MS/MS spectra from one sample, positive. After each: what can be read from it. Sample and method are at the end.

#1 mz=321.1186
127.039 999 C6H7O3+
101.060 650 C5H9O2+
81.034 513 C5H5O+
109.029 502 C6H5O2+
85.029 455 C4H5O2+
97.029 390 C5H5O2+
99.044 310 C5H7O2+
142.032 163
231.050 146 C9H11O7+ loss of C4H10O2
87.008 118 C3H3O3+
170.029 95
181.088 87
199.100 83
259.079 76
Interpretation: Ion C13H21O9+, likely [M+H]+ of C13H20O9; structure open. tR 1.0 min.

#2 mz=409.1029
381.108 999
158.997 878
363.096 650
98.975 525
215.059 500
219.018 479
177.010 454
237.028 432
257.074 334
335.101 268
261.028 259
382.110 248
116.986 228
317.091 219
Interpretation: Likely metal adduct ion. tR 1.0 min.

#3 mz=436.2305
352.188 999 C17H26N3O5+ loss of CH8O4
85.029 740 C4H5O2+
149.024 640 C8H5O3+
382.198 575 C18H28N3O6+ loss of 3 H2O
144.066 536 C6H10NO3+
145.050 424 C6H9O4+
436.224 343 precursor
161.094 321 C9H11N3+•
127.041 304
194.121 282
353.196 280 C17H27N3O5+•
400.215 272
230.143 268
369.121 264
Interpretation: Ion C18H34N3O9+, likely [M+H]+ of C18H33N3O9; structure open. A better scan would help confirm this. tR 1.0 min.

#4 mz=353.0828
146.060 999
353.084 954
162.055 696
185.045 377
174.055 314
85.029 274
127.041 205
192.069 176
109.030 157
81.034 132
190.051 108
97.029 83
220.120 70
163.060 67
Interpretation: Best ion formula, uncertain: C14H18NaO9+. A better scan would help confirm this. Much of the strong signal is not assigned to this ion. tR 1.0 min.

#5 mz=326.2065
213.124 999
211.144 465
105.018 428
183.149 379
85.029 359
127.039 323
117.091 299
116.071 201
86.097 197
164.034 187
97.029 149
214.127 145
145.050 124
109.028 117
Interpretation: Low-mass fragments fit 116.071 C5H10NO2+, 105.018 C3H5O4+, 86.097 C5H12N+, 85.029 C4H5O2+. Candidate ion formulas, none certain: C16H28N3O4+ (89% of fragment height). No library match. tR 1.0 min.

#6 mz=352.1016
352.101 999 precursor
162.055 198 C9H8NO2+
146.060 125 C9H8NO+
190.050 60 C10H8NO3+
185.045 56 C8H9O5+
127.041 55 C9H5N+•
85.029 42 C4H5O2+
174.058 38
220.122 37
311.036 32
109.030 31
208.063 20
163.060 18
81.034 13 C5H5O+
Interpretation: Ion C14H19NNaO8+, likely [M+Na]+ of C14H19NO8; structure open. Likely class: Organooxygen compounds. This ion alone may not settle the call. tR 1.1 min.

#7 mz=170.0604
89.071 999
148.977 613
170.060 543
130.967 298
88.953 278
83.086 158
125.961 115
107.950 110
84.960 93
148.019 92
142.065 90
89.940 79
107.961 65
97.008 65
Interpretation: Best ion formula, uncertain: C11H8NO+. This ion alone may not settle the call. Much of the strong signal is not assigned to this ion. tR 1.1 min.

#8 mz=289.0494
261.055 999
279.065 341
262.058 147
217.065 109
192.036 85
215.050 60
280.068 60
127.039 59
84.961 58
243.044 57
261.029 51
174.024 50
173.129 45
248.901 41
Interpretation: Reads as iron adduct ion (FeC12H18O3Na+). A better scan would help confirm this. tR 1.1 min.

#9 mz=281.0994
136.062 999 C5H6N5+
162.041 717 C6H4N5O+
281.100 138 precursor
120.066 96 C4H10NO3+
121.029 68
137.066 61
163.046 48
235.148 34
120.082 20
83.086 17
102.056 14
166.088 12
84.960 12
245.229 11
Interpretation: Tentatively 3-hydroxy-2-(7H-purin-6-ylcarbamoylamino)butanoic acid, CC(O)C(NC(=O)Nc1ncnc2nc[nH]c12)C(=O)O (C10H12N6O4, [M+H]+). tR 1.1 min.
Candidates for C10H12N6O4 [M+H]+, with the chance of each: 3-hydroxy-2-(7H-purin-6-ylcarbamoylamino)butanoic acid, CC(O)C(NC(=O)Nc1ncnc2nc[nH]c12)C(=O)O 0.66; other 0.34

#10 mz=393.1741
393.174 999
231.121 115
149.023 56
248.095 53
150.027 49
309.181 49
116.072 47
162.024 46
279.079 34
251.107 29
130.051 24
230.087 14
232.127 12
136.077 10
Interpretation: Best ion formula, uncertain: C15H30NaO10+. A better scan would help confirm this. tR 1.1 min.

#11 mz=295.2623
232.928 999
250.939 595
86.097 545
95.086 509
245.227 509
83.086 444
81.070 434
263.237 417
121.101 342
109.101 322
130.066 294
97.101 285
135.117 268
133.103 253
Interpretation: Mass differences fit CH4O to 263.237. Low-mass fragments fit 135.117 C10H15+, 121.101 C9H13+, 109.101 C8H13+, 97.101 C7H13+, 95.086 C7H11+, 86.097 C5H12N+, 83.086 C6H11+, 81.070 C6H9+. No confident formula. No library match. tR 1.1 min.

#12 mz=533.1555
188.071 999 C11H10NO2+
162.055 362 C9H8NO2+
205.097 321 C11H13N2O2+
146.060 188 C9H8NO+
208.061 182 C10H10NO4+
196.043 166 C9H10NO2S+
190.050 135 C10H8NO3+
168.066 108 C8H10NO3+
177.033 85
189.075 63
110.061 60 C6H8NO+
179.051 52
299.075 47
163.061 38
Interpretation: Ion C20H29N4O11S+, likely [M+H]+ of C20H28N4O11S; structure open. A better scan would help confirm this. tR 1.1 min.

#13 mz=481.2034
319.151 999 C13H23N2O7+
277.129 725 C12H21O7+
140.068 512
302.124 345 C13H20NO7+
320.154 175
278.136 106
259.124 91 C18H15N2+
303.133 85 C16H19N2O4+
319.117 49 C17H19O6+
127.040 24
158.949 24
351.038 23
85.029 22
399.131 21
Interpretation: Best ion formula, uncertain: C19H33N2O12+. A better scan would help confirm this. tR 1.1 min.

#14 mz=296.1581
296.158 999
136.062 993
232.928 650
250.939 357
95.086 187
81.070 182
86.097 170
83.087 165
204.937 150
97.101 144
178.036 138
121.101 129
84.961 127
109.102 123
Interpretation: Best ion formula, uncertain: C12H23N3NaO4+. This ion alone may not settle the call. tR 1.1 min.

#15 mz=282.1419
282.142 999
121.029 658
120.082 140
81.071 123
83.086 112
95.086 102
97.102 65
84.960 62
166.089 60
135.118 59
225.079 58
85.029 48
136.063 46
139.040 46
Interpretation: Low-mass fragments fit 97.102 C7H13+, 95.086 C7H11+, 85.029 C4H5O2+, 83.086 C6H11+, 81.071 C6H9+. No confident formula. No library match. tR 1.2 min.

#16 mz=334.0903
334.090 999 precursor
127.039 258 C6H7O3+
103.039 122 C4H7O3+
162.056 112 C9H8NO2+
85.029 105 C4H5O2+
120.081 82 C8H10N+
109.029 79 C6H5O2+
81.034 58 C5H5O+
146.062 55
187.146 41
99.045 38 C5H7O2+
172.110 26 C10H15NNa+
145.051 26 C6H9O4+
174.057 21
Interpretation: Best ion formula, uncertain: C14H17NNaO7+. This ion alone may not settle the call. tR 1.2 min.

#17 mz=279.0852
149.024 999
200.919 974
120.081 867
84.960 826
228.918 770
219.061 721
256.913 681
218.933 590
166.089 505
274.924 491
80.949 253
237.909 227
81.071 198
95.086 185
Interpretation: Low-mass fragments fit 120.081 C8H10N+, 95.086 C7H11+, 81.071 C6H9+. No confident formula. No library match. tR 1.2 min.

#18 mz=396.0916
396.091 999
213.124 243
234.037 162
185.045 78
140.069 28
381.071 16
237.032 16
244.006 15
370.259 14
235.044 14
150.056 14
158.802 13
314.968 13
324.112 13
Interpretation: Best ion formula, uncertain: C15H19NNaO10+. A better scan would help confirm this. tR 1.2 min.

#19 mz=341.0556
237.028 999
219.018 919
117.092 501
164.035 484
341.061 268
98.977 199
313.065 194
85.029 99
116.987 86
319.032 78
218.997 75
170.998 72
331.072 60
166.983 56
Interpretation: Low-mass fragments fit 85.029 C4H5O2+. No confident formula. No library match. tR 1.2 min.

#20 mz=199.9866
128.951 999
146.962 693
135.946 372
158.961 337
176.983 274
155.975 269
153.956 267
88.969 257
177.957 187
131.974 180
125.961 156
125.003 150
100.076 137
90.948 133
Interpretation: Likely inorganic or metal-containing ion. tR 1.3 min.

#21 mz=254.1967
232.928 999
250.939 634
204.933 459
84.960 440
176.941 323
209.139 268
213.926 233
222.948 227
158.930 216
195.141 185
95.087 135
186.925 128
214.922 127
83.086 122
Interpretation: Best ion formula, uncertain: C11H28NO5+. A better scan would help confirm this. Much of the strong signal is not assigned to this ion. tR 1.3 min.

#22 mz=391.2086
149.023 999 C8H5O3+
307.164 268 C16H23N2O4+ loss of CH8O4
355.186 188 C17H27N2O6+ loss of 2 H2O
230.139 165 C11H20NO4+
230.042 126 C9H10O7+•
167.034 106 C8H7O4+
150.027 89
212.056 70 C9H10NO5+
116.071 68 C5H10NO2+
86.097 65 C5H12N+
229.155 52 C11H21N2O3+
138.055 51 C7H8NO2+
356.191 50
164.110 48
Interpretation: Ion C17H31N2O8+, likely [M+H]+ of C17H30N2O8; structure open. Likely class: Carboxylic acids and derivatives. A better scan would help confirm this. tR 1.3 min.
Candidates for C17H30N2O8 [M+H]+, with the chance of each: CC(C)CC(NCC(=O)C(O)C(O)C(O)CO)C(=O)N1CCCC1C(=O)O (in silico) 0.12; other 0.88

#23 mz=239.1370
239.137 999 precursor
194.944 173
103.075 168 C5H11O2+
89.061 127 C4H9O2+
217.963 107
84.961 94
95.086 71 C7H11+
195.125 33
81.071 32 C6H9+
133.087 31 C6H13O3+
107.050 25 C7H7O+
103.040 23 C4H7O3+
111.046 23
85.029 21 C4H5O2+
Interpretation: Ion C10H20N2NaO3+, likely [M+Na]+ of C10H20N2O3; structure open. Likely class: Carboxylic acids and derivatives. This ion alone may not settle the call. tR 1.3 min.

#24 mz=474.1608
162.055 999 C9H8NO2+
190.050 340 C10H8NO3+
208.061 327 C10H10NO4+
163.059 123
85.028 78 C4H5O2+
127.039 74 C6H7O3+
145.050 70 C6H9O4+
109.028 67 C6H5O2+
334.092 61
97.029 56 C5H5O2+
191.053 50
209.030 42 C6H9O8+
316.087 39
209.067 36
Interpretation: Best ion formula, uncertain: C20H28NO12+. tR 1.3 min.

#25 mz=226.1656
103.075 999 C5H11O2+
209.138 575 C9H21O5+ loss of NH3
89.060 482 C4H9O2+
133.088 339
163.941 311
162.010 260
181.951 232
84.960 207
170.083 134
147.104 111
100.113 110
186.959 107
210.043 99
184.971 80
Interpretation: Tentatively COCCOCCOCCOCCO (C9H20O5, [M+NH4]+). Likely class: Organooxygen compounds. tR 1.4 min.
Candidates for C9H20O5 [M+NH4]+, with the chance of each: COCCOCCOCCOCCO 0.63; other 0.37

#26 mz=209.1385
103.075 999 C5H11O2+
89.060 644 C4H9O2+
192.102 384
84.960 370
149.060 365
151.039 209
133.086 208 C6H13O3+ loss of C3H8O2
209.140 183 precursor
167.073 133
163.061 123
186.968 122
143.998 108
162.057 95
102.971 91
Interpretation: Tentatively COCCOCCOCCOCCO (C9H20O5, [M+H]+). Likely class: Organooxygen compounds. tR 1.4 min.
Candidates for C9H20O5 [M+H]+, with the chance of each: COCCOCCOCCOCCO 0.65; other 0.35

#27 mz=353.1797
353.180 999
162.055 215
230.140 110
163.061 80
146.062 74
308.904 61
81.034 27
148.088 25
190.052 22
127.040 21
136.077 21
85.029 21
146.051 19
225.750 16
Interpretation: Low-mass fragments fit 136.077 C8H10NO+, 127.040 C6H7O3+, 85.029 C4H5O2+, 81.034 C5H5O+. No confident formula. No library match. tR 1.4 min.

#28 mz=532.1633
162.055 999 C9H8NO2+
208.061 744 C10H10NO4+
190.050 394 C10H8NO3+
179.049 243 C13H7O+
225.076 152 C11H13O5+
183.065 152 C9H11O4+
162.025 131
308.096 113 C11H18NO9+
370.121 103
76.023 96
209.067 90
191.055 82
146.061 63
85.029 46 C4H5O2+
Interpretation: Ion C22H30NO14+, likely [M+H]+ of C22H29NO14; structure open. tR 1.4 min.

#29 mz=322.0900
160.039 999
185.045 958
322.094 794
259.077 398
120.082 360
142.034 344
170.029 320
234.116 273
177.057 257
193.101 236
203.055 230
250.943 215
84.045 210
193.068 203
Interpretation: Low-mass fragments fit 120.082 C8H10N+, 84.045 C4H6NO+. No confident formula. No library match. tR 1.4 min.

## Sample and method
Species: Zea mays
Mass spectrometer: Q-Exactive
Preparation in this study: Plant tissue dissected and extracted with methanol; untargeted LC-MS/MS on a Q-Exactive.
Treatment: untreated control
Extract: methanol
Material: corn plant tissue
Data set: Corn-Bacillus Interaction V
MassIVE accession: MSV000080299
